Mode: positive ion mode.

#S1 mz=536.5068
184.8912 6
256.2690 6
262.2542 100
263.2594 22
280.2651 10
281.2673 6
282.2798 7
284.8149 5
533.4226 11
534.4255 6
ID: Likely formula C34H65NO3 ([M+H]+, ion C34H66NO3+). A better scan would help confirm this. (p = 0.78). Retention 649 s.
Fragment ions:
262.2542 C18H32N+
280.2651 C18H34NO+
282.2798 C18H36NO+

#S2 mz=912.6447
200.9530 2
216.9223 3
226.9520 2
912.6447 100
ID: Composition C48H91NNaO13+; not identified further. This ion alone may not settle the call. Retention 640 s.

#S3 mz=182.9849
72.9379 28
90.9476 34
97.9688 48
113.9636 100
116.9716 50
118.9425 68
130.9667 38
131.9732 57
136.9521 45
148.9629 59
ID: Likely inorganic or metal-containing ion. (p = 0.80). Retention 798 s.

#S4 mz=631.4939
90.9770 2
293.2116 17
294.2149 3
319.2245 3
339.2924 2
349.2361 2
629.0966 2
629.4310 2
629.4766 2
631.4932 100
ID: Ion formula probably C37H68NaO6+. Retention 657 s.
Fragment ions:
293.2116 C18H29O3+
319.2245 C18H32NaO3+
631.4932 C37H68NaO6+ (precursor)

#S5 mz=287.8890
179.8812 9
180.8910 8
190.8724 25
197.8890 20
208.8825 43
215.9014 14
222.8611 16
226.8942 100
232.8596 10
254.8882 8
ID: Likely inorganic or metal-containing ion. (p = 0.80). Retention 798 s.

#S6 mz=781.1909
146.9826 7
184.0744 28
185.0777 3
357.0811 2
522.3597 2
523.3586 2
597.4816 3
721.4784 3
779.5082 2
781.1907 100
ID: Likely siloxane background ion. A better scan would help confirm this. (p = 0.93). Retention 627 s.

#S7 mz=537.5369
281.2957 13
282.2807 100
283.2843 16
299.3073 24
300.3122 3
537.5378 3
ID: [M+H]+ of C34H68N2O2; a weak lead is N-[2-(hexadecanoylamino)ethyl]hexadecanamide, CCCCCCCCCCCCCCCC(=O)NCCNC(=O)CCCCCCCCCCCCCCC or something close to it. (p = 0.68). Retention 718 s.
Candidates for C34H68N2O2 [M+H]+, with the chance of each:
0.68 N-[2-(hexadecanoylamino)ethyl]hexadecanamide, CCCCCCCCCCCCCCCC(=O)NCCNC(=O)CCCCCCCCCCCCCCC
0.32 none of these
Fragment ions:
281.2957 C18H37N2+
282.2807 C18H36NO+
299.3073 C18H39N2O+
537.5378 C34H69N2O2+ (precursor)

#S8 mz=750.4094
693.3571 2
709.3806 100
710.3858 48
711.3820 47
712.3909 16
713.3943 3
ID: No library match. Ranked ion formulas (unconfirmed): C39H60NO13+ (87% of fragment height). Retention 776 s.

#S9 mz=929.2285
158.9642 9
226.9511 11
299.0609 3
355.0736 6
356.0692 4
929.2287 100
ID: Likely siloxane background ion. A better scan would help confirm this. (p = 0.93). Retention 682 s.

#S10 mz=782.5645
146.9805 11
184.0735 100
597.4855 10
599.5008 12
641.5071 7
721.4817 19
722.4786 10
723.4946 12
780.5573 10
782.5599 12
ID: Ion formula probably C42H82NNaO8P+. A better scan would help confirm this. (p = 0.68). Retention 623 s.
Fragment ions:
599.5008 C37H68NaO4+ loss of C5H14NO4P
723.4946 C39H73NaO8P+ loss of C3H9N

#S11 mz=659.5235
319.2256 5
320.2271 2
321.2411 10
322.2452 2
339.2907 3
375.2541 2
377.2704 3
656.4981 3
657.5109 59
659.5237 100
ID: Composition C39H72NaO6+; not identified further. A better scan would help confirm this. Retention 657 s.

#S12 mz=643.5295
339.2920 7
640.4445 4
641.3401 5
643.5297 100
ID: Ion formula probably C41H71O5+. Retention 764 s.

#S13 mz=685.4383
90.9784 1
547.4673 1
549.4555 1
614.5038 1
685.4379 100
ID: Composition C42H63NaO4P+; not identified further. This ion alone may not settle the call. Retention 698 s.

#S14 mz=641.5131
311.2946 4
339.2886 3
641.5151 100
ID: Ion formula probably C39H70NaO5+. Retention 723 s.
Fragment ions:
311.2946 C20H39O2+
641.5151 C39H70NaO5+ (precursor)

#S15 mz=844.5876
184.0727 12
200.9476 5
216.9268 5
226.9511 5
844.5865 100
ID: Ion formula probably C49H83NO8P+. Retention 625 s.

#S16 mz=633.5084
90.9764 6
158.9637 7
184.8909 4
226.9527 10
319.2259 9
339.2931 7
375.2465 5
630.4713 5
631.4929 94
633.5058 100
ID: Ion formula probably C39H69O6+. A better scan would help confirm this. Retention 652 s.

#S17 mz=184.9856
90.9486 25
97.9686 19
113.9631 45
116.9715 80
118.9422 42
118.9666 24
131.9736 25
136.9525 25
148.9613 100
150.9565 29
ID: Likely inorganic or metal-containing ion. (p = 0.80). Retention 797 s.

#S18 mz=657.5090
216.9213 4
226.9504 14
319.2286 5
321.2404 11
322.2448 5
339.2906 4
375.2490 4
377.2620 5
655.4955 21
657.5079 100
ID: Composition C39H70NaO6+; not identified further. A better scan would help confirm this. Retention 656 s.

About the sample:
Source given for the study: food metagenome
Acquired on: maXis
Method: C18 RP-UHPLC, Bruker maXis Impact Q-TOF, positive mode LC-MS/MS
Extract: ethanol
Material: food and beverage
Study: Global Foodomics dataset 3500
